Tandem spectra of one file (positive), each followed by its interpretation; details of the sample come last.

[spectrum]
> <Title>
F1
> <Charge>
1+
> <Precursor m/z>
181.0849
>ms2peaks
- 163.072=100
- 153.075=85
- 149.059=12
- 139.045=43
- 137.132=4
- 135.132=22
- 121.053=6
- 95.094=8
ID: Ion formula probably C10H13O3+. A better scan would help confirm this. Some main peaks are unassigned, so the spectrum may be mixed. Retention 11.3 min.

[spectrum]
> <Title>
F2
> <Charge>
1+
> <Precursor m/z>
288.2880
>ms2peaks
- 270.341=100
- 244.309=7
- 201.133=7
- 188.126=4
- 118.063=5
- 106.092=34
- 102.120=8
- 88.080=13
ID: Ion formula probably C17H38NO2+. A better scan would help confirm this. Some main peaks are unassigned, so the spectrum may be mixed. Retention 11.3 min.

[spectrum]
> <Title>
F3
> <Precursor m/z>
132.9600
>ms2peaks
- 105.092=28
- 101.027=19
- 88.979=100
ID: Likely inorganic or metal-containing ion. A better scan would help confirm this. Confidence 0.78. Retention 11.3 min.

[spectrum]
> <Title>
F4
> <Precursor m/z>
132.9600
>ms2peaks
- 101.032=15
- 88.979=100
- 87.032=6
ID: Likely inorganic or metal-containing ion. A better scan would help confirm this. Confidence 0.78. Retention 11.3 min.

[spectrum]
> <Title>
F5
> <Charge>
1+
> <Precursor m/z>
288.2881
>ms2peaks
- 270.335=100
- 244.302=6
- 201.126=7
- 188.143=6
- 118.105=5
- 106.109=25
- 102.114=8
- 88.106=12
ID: Ion formula probably C17H38NO2+. A better scan would help confirm this. Some main peaks are unassigned, so the spectrum may be mixed. Retention 11.3 min.

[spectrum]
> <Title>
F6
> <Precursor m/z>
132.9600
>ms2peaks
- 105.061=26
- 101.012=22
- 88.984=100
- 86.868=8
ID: Likely inorganic or metal-containing ion. Confidence 0.80. Retention 11.3 min.

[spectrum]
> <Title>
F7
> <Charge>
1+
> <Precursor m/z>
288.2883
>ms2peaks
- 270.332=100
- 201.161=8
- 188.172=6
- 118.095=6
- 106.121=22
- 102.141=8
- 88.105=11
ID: Ion formula probably C17H38NO2+. A better scan would help confirm this. Some main peaks are unassigned, so the spectrum may be mixed. Retention 11.3 min.

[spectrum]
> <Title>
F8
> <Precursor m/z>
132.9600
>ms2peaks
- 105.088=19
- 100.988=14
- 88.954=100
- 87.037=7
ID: Likely inorganic or metal-containing ion. A better scan would help confirm this. Confidence 0.78. Retention 11.3 min.

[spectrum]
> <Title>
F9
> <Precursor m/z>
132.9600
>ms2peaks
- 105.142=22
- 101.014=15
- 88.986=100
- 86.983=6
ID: Likely inorganic or metal-containing ion. A better scan would help confirm this. Confidence 0.78. Retention 11.3 min.

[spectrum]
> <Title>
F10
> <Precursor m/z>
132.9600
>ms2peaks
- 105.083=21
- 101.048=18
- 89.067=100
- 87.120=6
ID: Likely inorganic or metal-containing ion. A better scan would help confirm this. Confidence 0.78. Retention 11.3 min.

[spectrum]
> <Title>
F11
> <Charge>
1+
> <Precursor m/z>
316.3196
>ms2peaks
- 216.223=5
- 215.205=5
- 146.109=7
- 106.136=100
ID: Ion formula probably C19H42NO2+. A better scan would help confirm this. Some main peaks are unassigned, so the spectrum may be mixed. Retention 11.3 min.

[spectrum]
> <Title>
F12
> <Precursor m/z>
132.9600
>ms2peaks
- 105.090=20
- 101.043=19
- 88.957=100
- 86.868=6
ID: Likely inorganic or metal-containing ion. A better scan would help confirm this. Confidence 0.78. Retention 11.3 min.

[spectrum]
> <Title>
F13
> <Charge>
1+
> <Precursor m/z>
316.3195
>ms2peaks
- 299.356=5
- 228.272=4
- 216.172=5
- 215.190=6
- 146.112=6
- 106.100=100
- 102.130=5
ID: Ion formula probably C19H42NO2+. A better scan would help confirm this. Some main peaks are unassigned, so the spectrum may be mixed. Retention 11.4 min.

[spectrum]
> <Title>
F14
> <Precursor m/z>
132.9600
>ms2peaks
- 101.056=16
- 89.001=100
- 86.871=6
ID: Likely inorganic or metal-containing ion. A better scan would help confirm this. Confidence 0.78. Retention 11.4 min.

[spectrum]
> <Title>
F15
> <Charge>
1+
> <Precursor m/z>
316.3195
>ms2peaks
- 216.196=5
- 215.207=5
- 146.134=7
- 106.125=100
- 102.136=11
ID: Ion formula probably C19H42NO2+. A better scan would help confirm this. Some main peaks are unassigned, so the spectrum may be mixed. Retention 11.4 min.

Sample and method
Sample origin: Homo sapiens
Acquired on: LTQ Orbitrap Velos (Thermo Scientific)
Study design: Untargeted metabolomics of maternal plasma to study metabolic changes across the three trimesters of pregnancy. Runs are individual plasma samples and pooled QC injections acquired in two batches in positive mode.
Material: maternal plasma
Dataset: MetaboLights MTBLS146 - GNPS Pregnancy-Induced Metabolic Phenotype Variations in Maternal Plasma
